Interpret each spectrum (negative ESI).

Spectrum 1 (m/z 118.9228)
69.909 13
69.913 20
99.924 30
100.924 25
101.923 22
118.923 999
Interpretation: Likely inorganic or metal-containing ion. Estimated probability 0.80. It comes off at 3 s. CE 21.5.

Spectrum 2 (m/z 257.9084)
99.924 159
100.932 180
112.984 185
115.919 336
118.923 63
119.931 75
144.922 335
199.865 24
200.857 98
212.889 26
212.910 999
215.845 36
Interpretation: Likely inorganic or metal-containing ion. Estimated probability 0.80. It comes off at 3 s. CE 21.5.

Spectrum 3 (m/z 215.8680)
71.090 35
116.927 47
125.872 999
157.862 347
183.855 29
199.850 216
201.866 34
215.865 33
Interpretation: Likely inorganic or metal-containing ion. Estimated probability 0.80. It comes off at 3 s. CE 21.5.

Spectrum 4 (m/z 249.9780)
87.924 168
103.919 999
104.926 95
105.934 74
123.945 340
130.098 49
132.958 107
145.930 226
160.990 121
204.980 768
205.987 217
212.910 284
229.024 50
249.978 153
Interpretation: Likely inorganic or metal-containing ion. Estimated probability 0.80. It comes off at 3 s. CE 21.5.

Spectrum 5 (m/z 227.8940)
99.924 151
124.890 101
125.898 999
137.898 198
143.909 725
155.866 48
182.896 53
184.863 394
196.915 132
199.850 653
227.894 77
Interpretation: Likely inorganic or metal-containing ion. Estimated probability 0.80. It comes off at 3 s. CE 21.5.

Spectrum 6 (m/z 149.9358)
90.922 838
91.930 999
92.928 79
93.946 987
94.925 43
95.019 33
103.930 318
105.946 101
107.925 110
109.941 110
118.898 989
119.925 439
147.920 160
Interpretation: Likely inorganic or metal-containing ion. Estimated probability 0.80. It comes off at 4 s. CE 21.5.

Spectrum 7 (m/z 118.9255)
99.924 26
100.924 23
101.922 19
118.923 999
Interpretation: Likely inorganic or metal-containing ion. Estimated probability 0.80. It comes off at 4 s. CE 21.5.

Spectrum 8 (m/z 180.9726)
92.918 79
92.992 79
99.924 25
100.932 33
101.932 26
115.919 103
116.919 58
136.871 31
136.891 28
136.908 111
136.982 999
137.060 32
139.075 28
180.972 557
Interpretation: Likely inorganic or metal-containing ion. Estimated probability 0.80. It comes off at 4 s. CE 21.5.

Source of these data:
Source: Solanum lycopersicum
Instrument: Thermo Q Exactive Plus Orbitrap
Treatment: control (no waterlogging)
Extract: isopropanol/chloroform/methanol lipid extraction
Method: C30 reversed phase, negative mode
Strain: Moneymaker
Material: roots
Data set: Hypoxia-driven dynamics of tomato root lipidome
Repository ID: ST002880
